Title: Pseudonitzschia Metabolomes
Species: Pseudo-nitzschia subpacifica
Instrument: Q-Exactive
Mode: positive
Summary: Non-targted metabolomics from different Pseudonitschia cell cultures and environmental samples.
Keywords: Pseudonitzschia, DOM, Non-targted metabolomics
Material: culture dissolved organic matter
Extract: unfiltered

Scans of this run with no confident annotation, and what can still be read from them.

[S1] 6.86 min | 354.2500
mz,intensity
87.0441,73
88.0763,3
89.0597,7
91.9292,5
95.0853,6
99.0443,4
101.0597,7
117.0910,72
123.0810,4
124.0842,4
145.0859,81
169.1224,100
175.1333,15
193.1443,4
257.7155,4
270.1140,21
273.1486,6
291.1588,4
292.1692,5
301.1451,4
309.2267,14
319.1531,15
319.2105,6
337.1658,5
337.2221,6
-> By mass alone: 145.0859 C7H13O3+, 117.0910 C6H13O2+, 101.0597 C5H9O2+, 95.0853 C7H11+, 89.0597 C4H9O2+, 87.0441 C4H7O2+.

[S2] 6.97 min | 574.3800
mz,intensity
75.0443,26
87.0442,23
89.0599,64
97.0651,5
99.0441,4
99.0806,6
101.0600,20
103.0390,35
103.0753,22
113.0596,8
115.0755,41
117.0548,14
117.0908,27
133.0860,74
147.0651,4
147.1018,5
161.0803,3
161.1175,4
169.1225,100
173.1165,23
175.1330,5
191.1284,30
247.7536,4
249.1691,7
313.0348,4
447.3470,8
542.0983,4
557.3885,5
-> Best ion formula, uncertain: C26H56NO12+.
Annotated peaks: 249.1691 C12H25O5+; 191.1284 C9H19O4+; 175.1330 C9H19O3+; 173.1165 C9H17O3+; 169.1225 C10H17O2+; 147.1018 C7H15O3+; 147.0651 C6H11O4+; 133.0860 C6H13O3+; 117.0908 C6H13O2+; 117.0548 C5H9O3+; 115.0755 C6H11O2+; 113.0596 C6H9O2+; 103.0753 C5H11O2+; 103.0390 C4H7O3+; 101.0600 C5H9O2+; 99.0806 C6H11O+; 97.0651 C6H9O+; 89.0599 C4H9O2+; 87.0442 C4H7O2+; 75.0443 C3H7O2+

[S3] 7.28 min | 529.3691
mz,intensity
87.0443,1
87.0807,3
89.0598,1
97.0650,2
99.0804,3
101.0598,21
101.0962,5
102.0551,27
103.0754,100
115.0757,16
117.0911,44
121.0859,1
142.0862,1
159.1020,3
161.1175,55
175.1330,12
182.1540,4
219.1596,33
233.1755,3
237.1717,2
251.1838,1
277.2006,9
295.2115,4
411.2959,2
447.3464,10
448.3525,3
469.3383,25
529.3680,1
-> By mass alone: 161.1175 C8H17O3+, 117.0911 C6H13O2+, 115.0757 C6H11O2+, 103.0754 C5H11O2+, 102.0551 C4H8NO2+, 101.0598 C5H9O2+.

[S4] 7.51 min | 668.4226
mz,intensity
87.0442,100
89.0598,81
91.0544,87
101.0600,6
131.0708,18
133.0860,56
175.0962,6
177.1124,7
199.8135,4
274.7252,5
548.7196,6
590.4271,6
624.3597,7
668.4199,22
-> Best ion formula, uncertain: C32H62NO13+.
Annotated peaks: 668.4199 precursor; 624.3597 C29H54NO13+ (C3H8 lost); 590.4271 C31H60NO9+ (CH2O4 lost); 177.1124 C8H17O4+; 175.0962 C8H15O4+; 133.0860 C6H13O3+; 131.0708 C6H11O3+; 101.0600 C5H9O2+; 91.0544 C7H7+; 89.0598 C4H9O2+; 87.0442 C4H7O2+

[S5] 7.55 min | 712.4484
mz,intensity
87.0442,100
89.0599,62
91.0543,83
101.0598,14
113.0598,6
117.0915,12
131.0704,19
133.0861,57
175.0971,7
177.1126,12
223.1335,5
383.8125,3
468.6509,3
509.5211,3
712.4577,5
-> Ranked ion formulas (unconfirmed): C34H66NO14+ (score 0.66, explains 91%). If right, neutral C34H62O14, [M+NH4]+. If C34H66NO14+: fragment formulas: 223.1335 C13H19O3+, 177.1126 C8H17O4+, 175.0971 C8H15O4+, 133.0861 C6H13O3+, 131.0704 C6H11O3+, 117.0915 C6H13O2+, 113.0598 C6H9O2+, 101.0598 C5H9O2+, 91.0543 C7H7+, 89.0599 C4H9O2+, 87.0442 C4H7O2+.

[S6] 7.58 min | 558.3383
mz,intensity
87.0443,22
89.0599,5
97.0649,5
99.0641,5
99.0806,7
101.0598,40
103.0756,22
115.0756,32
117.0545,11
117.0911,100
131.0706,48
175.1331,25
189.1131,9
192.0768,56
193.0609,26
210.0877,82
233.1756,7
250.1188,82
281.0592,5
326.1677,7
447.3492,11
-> By mass alone: 131.0706 C6H11O3+, 117.0911 C6H13O2+, 117.0545 C5H9O3+, 115.0756 C6H11O2+, 103.0756 C5H11O2+, 101.0598 C5H9O2+, 99.0806 C6H11O+, 97.0649 C6H9O+, 87.0443 C4H7O2+. Ranked ion formulas (unconfirmed): C27H48N3O9+ (score 0.31, explains 91%).

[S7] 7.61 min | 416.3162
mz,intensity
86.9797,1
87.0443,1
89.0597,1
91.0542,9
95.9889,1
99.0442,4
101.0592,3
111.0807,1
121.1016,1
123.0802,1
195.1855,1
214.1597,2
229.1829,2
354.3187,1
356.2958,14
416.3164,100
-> Best ion formula, uncertain: C26H42NO3+. Class: Steroids and steroid derivatives.
Annotated peaks: 416.3164 precursor; 356.2958 C24H38NO+ (C2H4O2 lost); 229.1829 C16H23N+•; 214.1597 C15H20N+; 123.0802 C8H11O+; 121.1016 C9H13+; 111.0807 C7H11O+; 101.0592 C5H9O2+; 99.0442 C5H7O2+; 91.0542 C7H7+; 87.0443 C4H7O2+
Structure candidates for C26H41NO3 [M+H]+, most likely first: CC(=O)OC1CCC2(C)C(CCC3C4CC(N5CCCCC5)C(=O)C4(C)CCC32)C1 (39%); CC(=O)OC1CC2CCC3C4CCC(=O)C4(C)CCC3C2(C)CC1N1CCCCC1 (16%); CC(=O)OC1CCC2(C)C(=CCC3C2CCC2(C)C(C(C)C(=O)N(C)C)CCC32)C1 (6%); CCNC(=O)C(C)C1CCC2C3=CCC4CC(OC(C)=O)CCC4(C)C3CCC21C (4%); none of these (35%)

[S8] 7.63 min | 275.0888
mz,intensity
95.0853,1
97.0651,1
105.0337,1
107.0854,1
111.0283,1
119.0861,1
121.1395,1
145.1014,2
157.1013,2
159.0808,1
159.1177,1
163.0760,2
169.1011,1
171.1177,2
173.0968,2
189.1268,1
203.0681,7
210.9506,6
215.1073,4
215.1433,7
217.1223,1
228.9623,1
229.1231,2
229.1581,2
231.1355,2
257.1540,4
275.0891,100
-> Best ion formula, uncertain: C13H16NaO5+.

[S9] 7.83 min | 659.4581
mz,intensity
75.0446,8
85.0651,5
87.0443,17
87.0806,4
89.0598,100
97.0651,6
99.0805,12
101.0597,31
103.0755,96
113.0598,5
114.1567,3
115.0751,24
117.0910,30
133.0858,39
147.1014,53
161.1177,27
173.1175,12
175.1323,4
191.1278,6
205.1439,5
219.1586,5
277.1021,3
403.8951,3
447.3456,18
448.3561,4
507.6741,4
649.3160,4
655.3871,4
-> Likely formula C32H66O13 ([M+H]+, ion C32H67O13+). Class: Organooxygen compounds.
Annotated peaks: 219.1586 C11H23O4+; 205.1439 C10H21O4+; 191.1278 C9H19O4+; 173.1175 C9H17O3+; 161.1177 C8H17O3+; 147.1014 C7H15O3+; 133.0858 C6H13O3+; 117.0910 C6H13O2+; 115.0751 C6H11O2+; 113.0598 C6H9O2+; 103.0755 C5H11O2+; 101.0597 C5H9O2+; 99.0805 C6H11O+; 97.0651 C6H9O+; 89.0598 C4H9O2+; 87.0806 C5H11O+; 87.0443 C4H7O2+; 85.0651 C5H9O+; 75.0446 C3H7O2+

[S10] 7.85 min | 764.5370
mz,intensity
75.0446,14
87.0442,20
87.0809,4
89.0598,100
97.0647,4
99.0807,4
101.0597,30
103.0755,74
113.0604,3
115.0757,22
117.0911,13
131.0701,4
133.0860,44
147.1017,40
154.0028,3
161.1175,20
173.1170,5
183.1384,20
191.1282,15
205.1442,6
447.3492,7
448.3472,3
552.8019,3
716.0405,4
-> By mass alone: 173.1170 C9H17O3+, 161.1175 C8H17O3+, 147.1017 C7H15O3+, 133.0860 C6H13O3+, 117.0911 C6H13O2+, 115.0757 C6H11O2+, 103.0755 C5H11O2+, 101.0597 C5H9O2+, 89.0598 C4H9O2+, 87.0442 C4H7O2+, 75.0446 C3H7O2+. Often a marker: 133.0860 (polyethylene glycol unit), 89.0598 (polyethylene glycol unit); isomers are possible.

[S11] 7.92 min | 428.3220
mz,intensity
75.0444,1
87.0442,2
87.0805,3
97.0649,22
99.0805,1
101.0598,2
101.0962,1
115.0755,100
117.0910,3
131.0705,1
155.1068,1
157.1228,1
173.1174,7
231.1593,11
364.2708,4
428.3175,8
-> Likely formula C20H42O8 ([M+NH4]+, ion C20H46NO8+).
Annotated peaks: 428.3175 precursor; 231.1593 C12H23O4+; 173.1174 C9H17O3+; 115.0755 C6H11O2+; 97.0649 C6H9O+

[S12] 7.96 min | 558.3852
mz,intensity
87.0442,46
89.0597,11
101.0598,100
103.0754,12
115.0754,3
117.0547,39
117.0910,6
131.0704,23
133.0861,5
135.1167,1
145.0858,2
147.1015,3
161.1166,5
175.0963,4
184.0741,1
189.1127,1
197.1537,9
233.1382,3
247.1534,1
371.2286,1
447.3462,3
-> Likely formula C26H52O11 ([M+NH4]+, ion C26H56NO11+).
Annotated peaks: 197.1537 C12H21O2+; 161.1166 C8H17O3+; 133.0861 C6H13O3+; 131.0704 C6H11O3+; 117.0910 C6H13O2+; 117.0547 C5H9O3+; 103.0754 C5H11O2+; 101.0598 C5H9O2+; 89.0597 C4H9O2+; 87.0442 C4H7O2+
Structure candidates for C26H52O11 [M+NH4]+, most likely first: CCOC(=O)CCOCCOCCOCCOCCOCCOCCOCCOCCOCC(C)CC (5%); CCCCCCOCCOCCOCCOCCOCCOCCOCCOCCOCCC(=O)OC (5%); none of these (90%)

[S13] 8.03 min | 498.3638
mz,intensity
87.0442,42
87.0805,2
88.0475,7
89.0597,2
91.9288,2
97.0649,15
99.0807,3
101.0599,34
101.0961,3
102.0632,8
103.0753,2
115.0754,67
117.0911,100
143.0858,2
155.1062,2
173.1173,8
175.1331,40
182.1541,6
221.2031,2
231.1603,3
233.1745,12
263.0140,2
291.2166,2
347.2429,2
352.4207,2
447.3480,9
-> Likely formula C24H48O9 ([M+NH4]+, ion C24H52NO9+).
Annotated peaks: 233.1745 C12H25O4+; 182.1541 C11H20NO+; 175.1331 C9H19O3+; 173.1173 C9H17O3+; 117.0911 C6H13O2+; 115.0754 C6H11O2+; 101.0599 C5H9O2+; 97.0649 C6H9O+; 87.0442 C4H7O2+

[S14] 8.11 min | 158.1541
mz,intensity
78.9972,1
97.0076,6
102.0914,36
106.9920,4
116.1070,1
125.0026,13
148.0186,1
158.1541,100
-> Likely formula C9H19NO ([M+H]+, ion C9H20NO+).
Annotated peaks: 158.1541 precursor; 102.0914 C5H12NO+ (C4H8 lost)

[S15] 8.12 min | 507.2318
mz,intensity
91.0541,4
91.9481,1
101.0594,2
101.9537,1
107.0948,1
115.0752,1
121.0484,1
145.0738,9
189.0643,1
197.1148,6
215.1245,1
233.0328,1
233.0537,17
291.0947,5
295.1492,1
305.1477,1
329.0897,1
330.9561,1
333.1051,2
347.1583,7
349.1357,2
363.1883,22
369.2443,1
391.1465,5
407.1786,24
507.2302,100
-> By mass alone: 115.0752 C6H11O2+, 101.0594 C5H9O2+, 91.0541 C7H7+. Often a marker: 91.0541 (benzyl or tropylium); isomers are possible.
